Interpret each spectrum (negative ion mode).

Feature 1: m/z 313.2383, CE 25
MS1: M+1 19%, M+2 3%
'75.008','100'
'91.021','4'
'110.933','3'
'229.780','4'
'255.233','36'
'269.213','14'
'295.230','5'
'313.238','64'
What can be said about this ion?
C18H33O4-; most likely C18H34O4 as [M-H]-. No structure assigned. RT = 1021 s

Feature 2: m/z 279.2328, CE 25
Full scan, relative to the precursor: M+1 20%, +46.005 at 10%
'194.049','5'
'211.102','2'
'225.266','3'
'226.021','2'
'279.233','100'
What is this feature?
Tentative composition C18H31O2-. This scan alone may not settle the call. RT = 1021 s

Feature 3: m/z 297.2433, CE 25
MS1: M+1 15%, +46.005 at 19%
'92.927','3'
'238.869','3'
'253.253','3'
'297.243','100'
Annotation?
Tentative composition C18H33O3-. RT = 1022 s

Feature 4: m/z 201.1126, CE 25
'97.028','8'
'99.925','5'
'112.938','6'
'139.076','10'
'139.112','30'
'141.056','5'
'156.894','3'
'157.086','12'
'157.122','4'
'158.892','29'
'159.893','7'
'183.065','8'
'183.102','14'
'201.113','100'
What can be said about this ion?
Neutral losses: H2O to 183.102. The spectrum may be mixed. RT = 1022 s

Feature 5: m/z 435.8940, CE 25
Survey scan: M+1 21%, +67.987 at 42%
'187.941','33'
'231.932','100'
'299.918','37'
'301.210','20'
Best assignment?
Reads as inorganic or metal-containing ion. (p = 0.80). RT = 1022 s

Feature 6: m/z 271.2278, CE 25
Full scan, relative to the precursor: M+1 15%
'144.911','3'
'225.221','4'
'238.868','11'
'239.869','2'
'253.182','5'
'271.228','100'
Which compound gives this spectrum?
Tentative composition C16H31O3-. RT = 1022 s

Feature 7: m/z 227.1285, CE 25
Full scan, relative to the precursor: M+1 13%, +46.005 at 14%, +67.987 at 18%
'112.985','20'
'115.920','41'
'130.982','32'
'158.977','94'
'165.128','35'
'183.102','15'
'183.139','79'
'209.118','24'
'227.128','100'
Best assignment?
The ion is C12H19O4-. RT = 1023 s

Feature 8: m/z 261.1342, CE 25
'90.932','16'
'122.877','9'
'125.096','44' "C8H13O- (C4H8O5 lost)"
'146.922','15'
'187.097','100' "C9H15O4- (C3H6O2 lost)"
'261.133','62' "precursor"
Identity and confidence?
Tentative composition C12H21O6-. (p = 0.89) The spectrum may be mixed. RT = 1023 s

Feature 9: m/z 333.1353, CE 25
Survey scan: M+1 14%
'112.985','9' "C2H2NaO4-"
'183.016','6'
'265.148','100' "C12H25O4S- (CHNaO2 lost)"
'265.177','8'
'301.205','12'
Best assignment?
Likely Dodecyl sulfate, CCCCCCCCCCCCOS(=O)(=O)O or a close isomer (C12H26O4S, [M-H+HCOONa]-). Another ion of the same compound would help confirm this. (p = 0.74). RT = 1023 s

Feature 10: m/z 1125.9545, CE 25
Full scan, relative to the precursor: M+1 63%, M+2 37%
'94.132','8'
'168.043','13' "C4H11NO4P-"
'283.264','33' "C18H35O2-"
'301.230','31'
'491.383','10'
'781.658','67'
'1065.927','100' "C64H126N2O7P- (C2H4O2 lost)"
Annotation?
[M+HCOO]- of C65H129N2O7P; a weak lead is CCCCCCCCCCCCCC=CC(OC(=O)CCCCCCCCCCCCCCCCC)C(COP(=O)([O-])OCC[N+](C)(C)C)NC(=O)CCCCCCCCCCCCCCCCCCCCCCC or something close to it. (p = 0.50). RT = 1023 s.
Chance of each structure for C65H129N2O7P [M+HCOO]-: CCCCCCCCCCCCCC=CC(OC(=O)CCCCCCCCCCCCCCCCC)C(COP(=O)([O-])OCC[N+](C)(C)C)NC(=O)CCCCCCCCCCCCCCCCCCCCCCC 16%; CCCCCCCCCCCC=CC(OC(=O)CCCCCCCCCCCCCCCCC)C(COP(=O)([O-])OCC[N+](C)(C)C)NC(=O)CCCCCCCCCCCCCCCCCCCCCCCCC 7%; other 77%

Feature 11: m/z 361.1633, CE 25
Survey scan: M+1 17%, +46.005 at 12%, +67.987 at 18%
'92.879','6'
'221.154','57' "C14H21O2- (C4H5NaO4 lost)"
'236.105','100' "C13H16O4-•"
'293.176','71' "C17H25O4- (CHNaO2 lost)"
'301.211','16'
'301.250','9'
'361.163','21' "precursor"
Identity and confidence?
C18H26NaO6-; most likely C17H26O4 as [M-H+HCOONa]-. No structure assigned. Another ion of the same compound would help confirm this. (p = 0.88). RT = 1024 s

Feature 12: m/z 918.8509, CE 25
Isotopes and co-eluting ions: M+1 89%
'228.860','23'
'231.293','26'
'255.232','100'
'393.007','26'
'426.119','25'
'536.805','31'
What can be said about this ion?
Tentative composition C58H112NO6-. This scan alone may not settle the call. RT = 1025 s

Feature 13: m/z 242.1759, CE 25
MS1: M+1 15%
'78.956','3'
'122.934','3'
'174.956','12'
'181.159','5' "C12H21O- (CH3NO2 lost)"
'225.150','17' "C13H21O3- (NH3 lost)"
'242.176','100' "precursor"
What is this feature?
C13H24NO3-; most likely C13H25NO3 as [M-H]-. No structure assigned. (p = 0.73). RT = 1026 s.
Chance of each structure for C13H25NO3 [M-H]-: 2-amino-4-oxotridecanoic acid, CCCCCCCCCC(=O)CC(N)C(=O)O 17%; 13-amino-13-oxotridecanoic acid, NC(=O)CCCCCCCCCCCC(=O)O (in silico) 4%; other 79%

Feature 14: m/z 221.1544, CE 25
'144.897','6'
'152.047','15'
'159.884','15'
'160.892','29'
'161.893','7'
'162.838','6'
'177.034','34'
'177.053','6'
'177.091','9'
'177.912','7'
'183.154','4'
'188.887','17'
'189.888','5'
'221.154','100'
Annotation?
Tentative composition C14H21O2-. Possibly formed in the source. The spectrum may be mixed. RT = 1026 s

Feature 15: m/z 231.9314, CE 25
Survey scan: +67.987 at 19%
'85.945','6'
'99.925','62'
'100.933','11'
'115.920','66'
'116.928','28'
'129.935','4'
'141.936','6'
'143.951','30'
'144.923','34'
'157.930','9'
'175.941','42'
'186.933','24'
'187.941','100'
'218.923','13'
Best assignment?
Reads as inorganic or metal-containing ion. (p = 0.80). RT = 1027 s

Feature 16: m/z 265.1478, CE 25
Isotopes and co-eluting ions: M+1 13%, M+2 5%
'93.973','1'
'96.959','6' "HO4S- (C12H24 lost)"
'112.984','1'
'115.148','1'
'180.033','1'
'186.957','1'
'227.896','2'
'240.830','1'
'265.148','100' "precursor"
Best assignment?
C12H25O4S-; most likely C12H26O4S as [M-H]-. No structure assigned. This scan alone may not settle the call. (p = 0.71). RT = 1027 s.
Chance of each structure for C12H26O4S [M-H]-: Dodecyl sulfate, CCCCCCCCCCCCOS(=O)(=O)O 28%; other 72%

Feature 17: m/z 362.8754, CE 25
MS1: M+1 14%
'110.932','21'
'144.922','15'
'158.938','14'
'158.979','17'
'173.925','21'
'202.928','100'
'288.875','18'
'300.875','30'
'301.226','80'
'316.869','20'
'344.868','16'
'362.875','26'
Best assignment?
Reads as inorganic or metal-containing ion. (p = 0.80). RT = 1027 s

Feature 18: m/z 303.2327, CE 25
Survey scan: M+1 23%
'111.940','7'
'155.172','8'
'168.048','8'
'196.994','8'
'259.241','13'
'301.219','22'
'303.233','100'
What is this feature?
Tentative composition C20H31O2-. This scan alone may not settle the call. RT = 1027 s

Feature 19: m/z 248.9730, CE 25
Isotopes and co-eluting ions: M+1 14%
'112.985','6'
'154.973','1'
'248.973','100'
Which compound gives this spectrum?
Reads as inorganic or metal-containing ion. This scan alone may not settle the call. (p = 0.78). RT = 1028 s

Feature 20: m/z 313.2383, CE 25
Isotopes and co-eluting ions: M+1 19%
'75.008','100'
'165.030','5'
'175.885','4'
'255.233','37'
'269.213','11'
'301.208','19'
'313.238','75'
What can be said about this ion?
C18H33O4-; most likely C18H34O4 as [M-H]-. No structure assigned. RT = 1028 s

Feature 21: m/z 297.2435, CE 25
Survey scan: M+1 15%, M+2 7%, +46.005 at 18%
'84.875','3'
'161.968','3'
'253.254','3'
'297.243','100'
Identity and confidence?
The ion is C18H33O3-. RT = 1029 s

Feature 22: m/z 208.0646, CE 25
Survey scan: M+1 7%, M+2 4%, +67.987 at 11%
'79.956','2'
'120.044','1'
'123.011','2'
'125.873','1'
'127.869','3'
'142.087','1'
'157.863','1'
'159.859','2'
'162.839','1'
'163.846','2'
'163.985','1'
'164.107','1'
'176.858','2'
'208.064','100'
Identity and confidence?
Reads as inorganic or metal-containing ion. This scan alone may not settle the call. (p = 0.78). RT = 1029 s

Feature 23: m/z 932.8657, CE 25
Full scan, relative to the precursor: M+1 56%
'77.080','12'
'81.074','12'
'255.233','100' "C16H31O2-"
'301.204','22' "C19H27NO2-•"
'301.238','29' "C17H33O4-"
'892.197','15'
Annotation?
Tentative composition C59H114NO6-. This scan alone may not settle the call. (p = 0.80). RT = 1030 s

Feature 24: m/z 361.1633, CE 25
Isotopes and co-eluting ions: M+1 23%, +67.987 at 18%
'79.912','8'
'220.148','8'
'221.155','59' "C14H21O2- (C4H5NaO4 lost)"
'230.839','8'
'236.105','100' "C13H16O4-•"
'292.101','6'
'293.176','91' "C17H25O4- (CHNaO2 lost)"
'336.335','7'
'361.164','31' "precursor"
Annotation?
C18H26NaO6-; most likely C17H26O4 as [M-H+HCOONa]-. No structure assigned. Another ion of the same compound would help confirm this. (p = 0.90). RT = 1031 s

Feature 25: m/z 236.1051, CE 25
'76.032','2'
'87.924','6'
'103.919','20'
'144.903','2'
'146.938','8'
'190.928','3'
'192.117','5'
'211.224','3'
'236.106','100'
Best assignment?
Reads as inorganic or metal-containing ion. (p = 0.80) The spectrum may be mixed. RT = 1031 s

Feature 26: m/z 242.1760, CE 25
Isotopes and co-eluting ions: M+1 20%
'174.956','8'
'214.143','3'
'225.150','17' "C13H21O3- (NH3 lost)"
'242.176','100' "precursor"
Best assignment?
Tentative composition C13H24NO3-. (p = 0.54). RT = 1033 s

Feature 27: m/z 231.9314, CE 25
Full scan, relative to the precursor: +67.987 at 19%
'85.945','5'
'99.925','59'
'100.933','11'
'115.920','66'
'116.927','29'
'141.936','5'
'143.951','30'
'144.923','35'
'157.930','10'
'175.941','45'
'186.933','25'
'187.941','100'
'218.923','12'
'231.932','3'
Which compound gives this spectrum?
Reads as inorganic or metal-containing ion. (p = 0.80). RT = 1034 s

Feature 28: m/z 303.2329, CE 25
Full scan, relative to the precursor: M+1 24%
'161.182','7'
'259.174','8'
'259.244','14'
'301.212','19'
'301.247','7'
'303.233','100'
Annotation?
Tentative composition C20H31O2-. Possibly formed in the source. RT = 1034 s

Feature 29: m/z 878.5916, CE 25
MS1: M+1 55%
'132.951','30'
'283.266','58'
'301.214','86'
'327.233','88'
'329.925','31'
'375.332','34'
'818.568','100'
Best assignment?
The ion is C49H85NO10P-. This scan alone may not settle the call. RT = 1035 s

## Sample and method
Organism or sample type: Mus musculus
Instrument: Thermo Q Exactive Plus Orbitrap
Preparation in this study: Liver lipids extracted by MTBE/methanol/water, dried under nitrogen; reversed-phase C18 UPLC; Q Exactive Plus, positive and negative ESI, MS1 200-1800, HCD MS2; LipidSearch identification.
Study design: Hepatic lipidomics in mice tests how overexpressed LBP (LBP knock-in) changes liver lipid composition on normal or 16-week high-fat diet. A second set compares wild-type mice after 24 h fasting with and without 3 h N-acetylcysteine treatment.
Material: liver
Method: negative mode, reversed phase C18
Genotype: wild type
Time: 3 h NAC
Treatment: 24 h fasting then N-acetylcysteine
Study: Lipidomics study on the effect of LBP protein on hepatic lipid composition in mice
